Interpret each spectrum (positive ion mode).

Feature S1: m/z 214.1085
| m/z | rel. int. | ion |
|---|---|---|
| 55.0551 | 6 | C4H7+ |
| 57.0706 | 32 |  |
| 67.0548 | 15 | C5H7+ |
| 69.0455 | 4 | C3H5N2+ |
| 69.0705 | 7 | C5H9+ |
| 70.0659 | 6 | C4H8N+ |
| 71.0861 | 17 |  |
| 81.0703 | 19 | C6H9+ |
| 83.0861 | 13 |  |
| 88.0759 | 4 |  |
| 91.0295 | 18 | C5H3N2+ |
| 95.0860 | 35 |  |
| 102.0918 | 5 |  |
| 109.1012 | 4 |  |
| 119.0600 | 5 | C7H7N2+ (C4H5N3 lost) |
| 122.0712 | 13 | C6H8N3+ (C5H4N2 lost) |
| 132.0558 | 34 | C7H6N3+ (C4H6N2 lost) |
| 134.0712 | 5 | C7H8N3+ (C4H4N2 lost) |
| 146.0707 | 17 |  |
| 160.0872 | 5 | C9H10N3+ (C2H2N2 lost) |
| 161.0811 | 5 |  |
| 161.1327 | 6 |  |
| 169.0975 | 5 |  |
| 173.0822 | 44 | C9H9N4+ (C2H3N lost) |
| 174.0896 | 17 | C9H10N4+• |
| 187.0974 | 13 | C10H11N4+ (HCN lost) |
| 197.0820 | 4 | C11H9N4+ (NH3 lost) |
| 214.1083 | 100 | precursor |
Ion formula probably C11H12N5+. Estimated probability 0.69. RT 625 s.

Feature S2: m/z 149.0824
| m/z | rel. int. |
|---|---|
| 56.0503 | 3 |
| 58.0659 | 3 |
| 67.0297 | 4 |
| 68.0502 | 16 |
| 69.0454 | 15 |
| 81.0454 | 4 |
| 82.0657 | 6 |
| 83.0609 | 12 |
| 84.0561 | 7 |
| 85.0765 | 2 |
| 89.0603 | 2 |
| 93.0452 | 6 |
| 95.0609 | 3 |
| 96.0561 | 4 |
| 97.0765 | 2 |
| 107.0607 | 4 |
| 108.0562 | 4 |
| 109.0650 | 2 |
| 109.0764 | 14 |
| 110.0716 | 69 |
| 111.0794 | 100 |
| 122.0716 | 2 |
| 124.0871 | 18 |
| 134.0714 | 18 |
Ion formula probably C7H9N4+. RT 630 s.

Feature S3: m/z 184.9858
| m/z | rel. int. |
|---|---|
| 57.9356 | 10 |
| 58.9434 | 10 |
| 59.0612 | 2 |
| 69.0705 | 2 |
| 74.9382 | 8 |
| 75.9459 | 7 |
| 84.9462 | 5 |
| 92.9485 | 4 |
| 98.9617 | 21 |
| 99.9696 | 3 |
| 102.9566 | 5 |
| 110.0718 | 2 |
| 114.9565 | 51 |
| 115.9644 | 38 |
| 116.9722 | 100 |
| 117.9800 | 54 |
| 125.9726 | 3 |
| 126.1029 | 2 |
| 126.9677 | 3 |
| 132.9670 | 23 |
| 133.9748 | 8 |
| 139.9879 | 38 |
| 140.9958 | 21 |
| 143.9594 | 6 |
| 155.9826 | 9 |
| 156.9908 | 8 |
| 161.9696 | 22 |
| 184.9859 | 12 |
Reads as inorganic or metal-containing ion. Estimated probability 0.80. RT 632 s.

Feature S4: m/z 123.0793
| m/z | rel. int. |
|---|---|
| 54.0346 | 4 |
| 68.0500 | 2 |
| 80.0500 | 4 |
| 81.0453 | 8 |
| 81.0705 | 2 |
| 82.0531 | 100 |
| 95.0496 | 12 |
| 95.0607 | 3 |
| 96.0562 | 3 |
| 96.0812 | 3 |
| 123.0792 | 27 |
Low-mass fragments fit 95.0496 C6H7O+, 81.0453 C4H5N2+. No formula scored well. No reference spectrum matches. RT 627 s.

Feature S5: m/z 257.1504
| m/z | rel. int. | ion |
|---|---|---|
| 67.0548 | 81 | C5H7+ |
| 81.0706 | 66 | C6H9+ |
| 83.0604 | 49 | C4H7N2+ |
| 95.0608 | 60 | C5H7N2+ |
| 122.0707 | 66 | C6H8N3+ |
| 134.0709 | 72 | C7H8N3+ |
| 136.0865 | 100 | C7H10N3+ |
| 175.0973 | 81 |  |
| 175.1475 | 82 |  |
| 199.0972 | 61 |  |
| 215.1059 | 57 |  |
| 215.1264 | 56 |  |
| 216.1237 | 88 |  |
Ion formula probably C13H17N6+. A better scan would help confirm this. Estimated probability 0.81. RT 624 s.

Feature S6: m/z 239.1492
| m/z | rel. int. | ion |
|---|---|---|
| 57.0706 | 4 | C4H9+ |
| 69.0705 | 4 |  |
| 82.0656 | 4 |  |
| 89.0602 | 100 | C4H9O2+ from *CCOCCO |
| 90.9770 | 3 |  |
| 95.0861 | 5 | C7H11+ |
| 97.0766 | 3 |  |
| 110.0716 | 3 |  |
| 111.0921 | 3 |  |
| 124.1449 | 3 |  |
| 126.0927 | 3 |  |
| 126.1027 | 3 |  |
| 133.0860 | 49 | C6H13O3+ from *CCOCCOCCO |
| 197.0815 | 3 |  |
| 198.0776 | 4 |  |
| 199.0853 | 4 |  |
| 203.1778 | 3 |  |
| 212.0913 | 4 |  |
| 239.1486 | 13 | precursor |
Likely pentaethylene glycol, OCCOCCOCCOCCOCCO (C10H22O6, [M+H]+). A better scan would help confirm this. Estimated probability 0.83. RT 624 s.
Chance of each structure for C10H22O6 [M+H]+: pentaethylene glycol, OCCOCCOCCOCCOCCO: 0.83; something else: 0.17

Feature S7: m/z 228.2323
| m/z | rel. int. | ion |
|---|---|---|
| 55.0550 | 9 | C4H7+ |
| 57.0706 | 11 | C4H9+ |
| 60.0452 | 27 | C2H6NO+ |
| 67.0549 | 12 | C5H7+ |
| 69.0706 | 5 | C5H9+ |
| 71.0861 | 4 | C5H11+ |
| 81.0705 | 13 | C6H9+ |
| 83.0861 | 9 | C6H11+ |
| 93.0705 | 4 | C7H9+ |
| 95.0860 | 27 | C7H11+ |
| 97.1017 | 6 | C7H13+ |
| 109.1015 | 12 | C8H13+ |
| 111.0804 | 3 | C7H11O+ |
| 116.9520 | 4 |  |
| 117.9596 | 3 |  |
| 118.9675 | 6 |  |
| 119.0857 | 3 |  |
| 119.9755 | 5 |  |
| 123.1170 | 3 | C9H15+ |
| 133.1013 | 4 |  |
| 151.1482 | 3 | C11H19+ (C3H11NO lost) |
| 163.9653 | 5 |  |
| 175.1482 | 13 |  |
| 186.9807 | 4 |  |
| 187.0977 | 3 |  |
| 193.1589 | 8 |  |
| 211.1701 | 3 |  |
| 228.2321 | 100 | precursor |
C14H30NO+; most likely C14H29NO as [M+H]+. No structure assigned. Estimated probability 0.86. RT 631 s.
Chance of each structure for C14H29NO [M+H]+: Tetradecanamide, CCCCCCCCCCCCCC(N)=O: 0.15; N-dodecylacetamide, CCCCCCCCCCCCNC(C)=O: 0.07; something else: 0.78

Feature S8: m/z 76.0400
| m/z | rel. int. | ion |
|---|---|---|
| 58.0295 | 15 | C2H4NO+ (H2O lost) |
| 58.0659 | 3 |  |
| 59.0373 | 83 |  |
| 76.0399 | 100 | precursor |
Ion formula probably C2H6NO2+. Estimated probability 0.67. RT 628 s.
Chance of each structure for C2H5NO2 [M+H]+: N,N-dihydroxyethenamine, C=CN(O)O: 0.11; Glycine, NCC(=O)O: 0.08; Nitroethane, CC[N+](=O)[O-]: 0.06; 2-hydroxyacetamide, NC(=O)CO: 0.05; Acetohydroxamic acid, CC(=O)NO: 0.04; something else: 0.66

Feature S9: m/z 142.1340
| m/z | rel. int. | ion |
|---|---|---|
| 56.0503 | 38 | C3H6N+ (C4H10N2 lost) |
| 57.0455 | 12 | C2H5N2+ (C5H11N lost) |
| 58.0660 | 25 | C3H8N+ (C4H8N2 lost) |
| 59.0611 | 54 | C2H7N2+ (C5H9N lost) |
| 59.9310 | 46 |  |
| 60.0451 | 16 |  |
| 69.0705 | 15 | C5H9+ (C2H7N3 lost) |
| 70.0657 | 45 | C4H8N+ (C3H8N2 lost) |
| 71.0611 | 13 | C3H7N2+ (C4H9N lost) |
| 72.0814 | 33 | C4H10N+ (C3H6N2 lost) |
| 83.0609 | 31 | C4H7N2+ (C3H9N lost) |
| 83.0860 | 13 | C6H11+ (CH5N3 lost) |
| 84.0813 | 94 | C5H10N+ (C2H6N2 lost) |
| 85.0766 | 12 | C4H9N2+ (C3H7N lost) |
| 97.0764 | 28 | C5H9N2+ (C2H7N lost) |
| 98.0717 | 20 | C4H8N3+ (C3H8 lost) |
| 98.0968 | 16 | C6H12N+ (CH4N2 lost) |
| 99.0920 | 26 | C5H11N2+ (C2H5N lost) |
| 100.0510 | 70 |  |
| 100.0874 | 63 | C4H10N3+ (C3H6 lost) |
| 100.9573 | 12 |  |
| 111.0921 | 36 | C6H11N2+ (CH5N lost) |
| 112.0873 | 39 | C5H10N3+ (C2H6 lost) |
| 113.9638 | 11 |  |
| 118.9676 | 100 |  |
| 124.0870 | 15 |  |
| 125.1075 | 66 | C7H13N2+ (NH3 lost) |
| 142.1340 | 74 | precursor |
Ion formula C7H16N3+; adduct and structure open. Estimated probability 0.96. RT 631 s.

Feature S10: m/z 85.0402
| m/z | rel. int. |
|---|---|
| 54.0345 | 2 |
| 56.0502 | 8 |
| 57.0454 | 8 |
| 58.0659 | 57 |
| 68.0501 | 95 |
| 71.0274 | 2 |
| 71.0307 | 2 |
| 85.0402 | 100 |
C3H5N2O+; most likely C3H4N2O as [M+H]+. No structure assigned. RT 631 s.

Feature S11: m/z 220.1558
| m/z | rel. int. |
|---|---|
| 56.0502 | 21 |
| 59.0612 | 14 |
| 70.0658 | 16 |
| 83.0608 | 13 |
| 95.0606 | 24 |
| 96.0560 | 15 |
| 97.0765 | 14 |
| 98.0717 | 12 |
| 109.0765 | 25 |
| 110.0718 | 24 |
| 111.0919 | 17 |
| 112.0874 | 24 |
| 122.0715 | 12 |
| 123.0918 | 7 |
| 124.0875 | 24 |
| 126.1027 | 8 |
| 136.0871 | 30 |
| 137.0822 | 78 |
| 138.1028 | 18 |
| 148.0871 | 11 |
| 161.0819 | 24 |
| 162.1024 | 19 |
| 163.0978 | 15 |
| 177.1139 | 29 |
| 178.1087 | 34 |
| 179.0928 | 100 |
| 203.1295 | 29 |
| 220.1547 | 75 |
Losses from the precursor: NH3 to 203.1295, C3H6 to 178.1087, C3H9N to 161.0819. Low-mass fragments fit 162.1024 C9H12N3+, 148.0871 C8H10N3+, 138.1028 C7H12N3+, 136.0871 C7H10N3+, 126.1027 C6H12N3+, 123.0918 C7H11N2+, 122.0715 C6H8N3+, 112.0874 C5H10N3+, 111.0919 C6H11N2+, 109.0765 C6H9N2+, 98.0717 C4H8N3+, 97.0765 C5H9N2+, 96.0560 C4H6N3+, 95.0606 C5H7N2+, 83.0608 C4H7N2+, 70.0658 C4H8N+, 59.0612 C2H7N2+, 56.0502 C3H6N+. Often a marker: 70.0658 (proline immonium); isomers are possible. No formula scored well. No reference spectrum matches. RT 631 s.

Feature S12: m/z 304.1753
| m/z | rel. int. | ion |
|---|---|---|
| 58.0660 | 6 |  |
| 69.0341 | 11 | C4H5O+ from *C(=O)C(=C)C |
| 91.0547 | 21 | C7H7+ |
| 113.0600 | 100 | C6H9O2+ from *CCOC(=O)C(=C)C |
| 212.2372 | 4 |  |
Likely C=C(C)C(=O)OCCOCCOCCOC(=O)C(=C)C (C14H22O6, [M+NH4]+). Estimated probability 0.75. RT 629 s.
Chance of each structure for C14H22O6 [M+NH4]+: C=C(C)C(=O)OCCOCCOCCOC(=O)C(=C)C: 0.75; something else: 0.25

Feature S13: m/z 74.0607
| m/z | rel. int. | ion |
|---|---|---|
| 56.0503 | 24 | C3H6N+ (H2O lost) |
| 57.0343 | 2 | C3H5O+ (NH3 lost) |
| 57.0706 | 1 |  |
| 58.0659 | 1 |  |
| 59.0736 | 1 |  |
| 74.0607 | 100 | precursor |
Ion formula probably C3H8NO+. Estimated probability 0.89. RT 632 s.
Chance of each structure for C3H7NO [M+H]+: 2-aminoprop-2-en-1-ol, C=C(N)CO: 0.15; N-Methylacetamide, CNC(C)=O: 0.11; Propanamide, CCC(N)=O: 0.09; 3-aminoprop-2-en-1-ol, NC=CCO: 0.08; Aminoacetone, CC(=O)CN: 0.07; something else: 0.50

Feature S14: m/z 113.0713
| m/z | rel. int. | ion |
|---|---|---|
| 54.0346 | 15 | C3H4N+ (C2H5NO lost) |
| 58.0659 | 3 |  |
| 60.0452 | 4 | C2H6NO+ (C3H3N lost) |
| 69.0342 | 3 |  |
| 70.0658 | 11 | C4H8N+ (HNCO lost) |
| 72.0815 | 3 |  |
| 83.0609 | 100 | C4H7N2+ (CH2O lost) |
| 86.0606 | 2 |  |
| 95.0608 | 4 | C5H7N2+ (H2O lost) |
| 96.0812 | 11 |  |
| 113.0711 | 10 | precursor |
C5H9N2O+; most likely C5H8N2O as [M+H]+. No structure assigned. Estimated probability 0.76. RT 633 s.

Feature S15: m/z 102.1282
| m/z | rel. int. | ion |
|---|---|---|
| 56.0503 | 16 |  |
| 57.0342 | 1 |  |
| 57.0706 | 3 | C4H9+ (C2H7N lost) |
| 58.0659 | 22 | C3H8N+ (C3H8 lost) |
| 59.0611 | 9 |  |
| 59.0737 | 13 |  |
| 60.0451 | 4 |  |
| 60.0560 | 1 |  |
| 60.0582 | 2 |  |
| 60.0645 | 8 |  |
| 72.0814 | 6 | C4H10N+ (C2H6 lost) |
| 74.0606 | 3 |  |
| 74.0970 | 19 | C4H12N+ (C2H4 lost) |
| 84.0449 | 2 |  |
| 84.0813 | 3 |  |
| 85.0289 | 5 |  |
| 87.0684 | 8 |  |
| 102.1281 | 100 | precursor |
Tentatively Triethylamine, CCN(CC)CC (C6H15N, [M+H]+). Estimated probability 0.58. RT 627 s.
Chance of each structure for C6H15N [M+H]+: Triethylamine, CCN(CC)CC: 0.58; N,N-dimethylbutylamine, CCCCN(C)C: 0.04; hexylamine, CCCCCCN: 0.03; something else: 0.35

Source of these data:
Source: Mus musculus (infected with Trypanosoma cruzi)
MS platform: Q Exactive
Material: blood plasma
Latitude and longitude as deposited: 35.19 N, 97.44 W
Health: acute Chagas disease
Treatment: vehicle
Extract: methanol (100%)
Method: polar C18, positive mode, Q Exactive
Dataset: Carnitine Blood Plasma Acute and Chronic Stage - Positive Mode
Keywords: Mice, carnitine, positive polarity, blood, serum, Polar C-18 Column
